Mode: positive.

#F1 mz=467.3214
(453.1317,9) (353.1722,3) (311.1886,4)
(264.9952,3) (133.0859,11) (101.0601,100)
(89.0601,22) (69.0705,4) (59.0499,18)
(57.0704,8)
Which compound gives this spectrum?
C23H47O9+; most likely C23H46O9 as [M+H]+. No structure assigned. A better scan would help confirm this. (p = 0.90). Retention time: 27.4 min.
Peaks:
  m/z 133.0859 C6H13O3+
  m/z 101.0601 C5H9O2+
  m/z 89.0601 C4H9O2+
  m/z 59.0499 C3H7O+
  m/z 57.0704 C4H9+
Structure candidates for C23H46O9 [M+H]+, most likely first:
  CC(=O)OC(C)COC(C)COC(C)COC(C)COC(C)COC(C)COC(C)CO (in silico) 0.08
  CC(=O)OCC(C)OCC(C)OCC(C)OCC(C)OCC(C)OCC(C)OCC(C)O (in silico) 0.03
  none of these 0.89

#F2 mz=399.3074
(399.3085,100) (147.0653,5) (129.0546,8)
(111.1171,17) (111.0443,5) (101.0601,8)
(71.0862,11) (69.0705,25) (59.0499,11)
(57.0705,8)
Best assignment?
By mass alone: 147.0653 C6H11O4+, 129.0546 C6H9O3+, 111.1171 C8H15+, 111.0443 C6H7O2+, 101.0601 C5H9O2+, 71.0862 C5H11+, 69.0705 C5H9+, 57.0705 C4H9+. Retention time: 27.2 min.

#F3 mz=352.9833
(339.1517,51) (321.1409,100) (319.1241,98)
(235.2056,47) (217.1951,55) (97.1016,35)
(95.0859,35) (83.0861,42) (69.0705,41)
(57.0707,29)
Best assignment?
By mass alone: 97.1016 C7H13+, 95.0859 C7H11+, 83.0861 C6H11+, 69.0705 C5H9+. Retention time: 27.2 min.

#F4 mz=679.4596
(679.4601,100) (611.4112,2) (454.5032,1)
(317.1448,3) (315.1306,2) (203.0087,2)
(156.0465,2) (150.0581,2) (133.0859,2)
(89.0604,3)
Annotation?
Ion formula C33H68NaO12+; adduct and structure open. Another ion of the same compound would help confirm this. Retention time: 27.2 min.

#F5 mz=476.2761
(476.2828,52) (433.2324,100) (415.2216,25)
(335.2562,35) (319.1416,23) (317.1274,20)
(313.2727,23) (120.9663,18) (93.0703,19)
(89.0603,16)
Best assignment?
Tentatively the lipid LPE 16:0 (C21H44NO7P, [M+Na]+). (p = 0.64). Retention time: 27.2 min.
Peaks:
  m/z 433.2324 C19H39NaO7P+ loss of C2H5N
  m/z 335.2562 C19H36NaO3+ loss of C2H8NO4P
  m/z 93.0703 C7H9+
  m/z 89.0603 C4H9O2+

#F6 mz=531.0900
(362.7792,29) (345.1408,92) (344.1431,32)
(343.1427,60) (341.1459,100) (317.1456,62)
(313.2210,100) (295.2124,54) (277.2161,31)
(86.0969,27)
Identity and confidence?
By mass alone: 86.0969 C5H12N+. Retention time: 27.2 min.

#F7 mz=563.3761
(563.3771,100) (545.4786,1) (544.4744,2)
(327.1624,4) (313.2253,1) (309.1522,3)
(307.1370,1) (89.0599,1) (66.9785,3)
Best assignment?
Ion formula C27H56NaO10+; adduct and structure open. Another ion of the same compound would help confirm this. Retention time: 27.4 min.

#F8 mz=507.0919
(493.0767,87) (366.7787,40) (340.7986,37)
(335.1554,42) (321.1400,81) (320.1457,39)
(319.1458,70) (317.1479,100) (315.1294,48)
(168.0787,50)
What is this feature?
No annotation. Retention time: 27.1 min.

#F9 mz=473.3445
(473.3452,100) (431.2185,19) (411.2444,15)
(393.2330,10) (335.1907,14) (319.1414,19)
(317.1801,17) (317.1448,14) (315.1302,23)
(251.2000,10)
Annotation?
No annotation. Retention time: 27.2 min.

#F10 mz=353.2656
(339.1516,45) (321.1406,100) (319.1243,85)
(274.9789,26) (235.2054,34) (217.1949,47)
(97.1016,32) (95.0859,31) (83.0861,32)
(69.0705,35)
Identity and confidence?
By mass alone: 97.1016 C7H13+, 95.0859 C7H11+, 83.0861 C6H11+, 69.0705 C5H9+. Retention time: 27.2 min.

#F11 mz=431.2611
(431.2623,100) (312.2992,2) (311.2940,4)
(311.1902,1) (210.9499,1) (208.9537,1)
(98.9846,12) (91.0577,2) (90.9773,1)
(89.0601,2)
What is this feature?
C20H40NaO8+; most likely C20H40O8 as [M+Na]+. No structure assigned. Likely class: Carboxylic acids and derivatives. Another ion of the same compound would help confirm this. (p = 0.89). Retention time: 27.1 min.
Peaks:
  m/z 431.2623 C20H40NaO8+ precursor
  m/z 89.0601 C4H9O2+

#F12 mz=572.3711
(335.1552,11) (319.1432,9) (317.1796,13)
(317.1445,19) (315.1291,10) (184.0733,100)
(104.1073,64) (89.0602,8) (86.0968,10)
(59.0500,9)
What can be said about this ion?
Likely the lipid LPC 22:4 (C30H54NO7P, [M+H]+). (p = 0.80). Retention time: 27.2 min.
Peaks:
  m/z 184.0733 C5H15NO4P+
  m/z 104.1073 C5H14NO+
  m/z 86.0968 C5H12N+
  m/z 59.0500 C3H7O+

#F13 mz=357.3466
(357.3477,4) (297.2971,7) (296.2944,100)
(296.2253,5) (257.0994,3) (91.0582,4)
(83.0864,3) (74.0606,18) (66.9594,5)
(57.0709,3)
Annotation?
Ion formula probably C21H45N2O2+. Retention time: 27.1 min.

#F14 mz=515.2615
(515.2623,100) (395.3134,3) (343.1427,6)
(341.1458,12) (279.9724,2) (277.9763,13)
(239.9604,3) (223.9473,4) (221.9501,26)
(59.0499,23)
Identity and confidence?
Not annotated. Retention time: 27.3 min.

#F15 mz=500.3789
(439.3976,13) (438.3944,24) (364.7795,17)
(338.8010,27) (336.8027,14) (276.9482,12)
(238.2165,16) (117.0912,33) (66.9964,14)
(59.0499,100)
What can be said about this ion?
Likely PPG (8), CC(O)COC(C)COC(C)COC(C)COC(C)COC(C)COC(C)COC(C)CO (C24H50O9, [M+NH4]+). Likely class: Organooxygen compounds. (p = 0.84). Retention time: 27.2 min.
Peaks:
  m/z 238.2165 C15H28NO+
  m/z 117.0912 C6H13O2+
  m/z 59.0499 C3H7O+
Structure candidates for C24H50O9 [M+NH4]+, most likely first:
  PPG (8), CC(O)COC(C)COC(C)COC(C)COC(C)COC(C)COC(C)COC(C)CO 0.84
  none of these 0.16

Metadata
Sample origin: Bathymodiolus brooksi
MS platform: Q Exactive
Preparation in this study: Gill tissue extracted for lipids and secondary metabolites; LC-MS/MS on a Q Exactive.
Run details: material: gill tissue
Data set: Bathymodiolus comp
Accession: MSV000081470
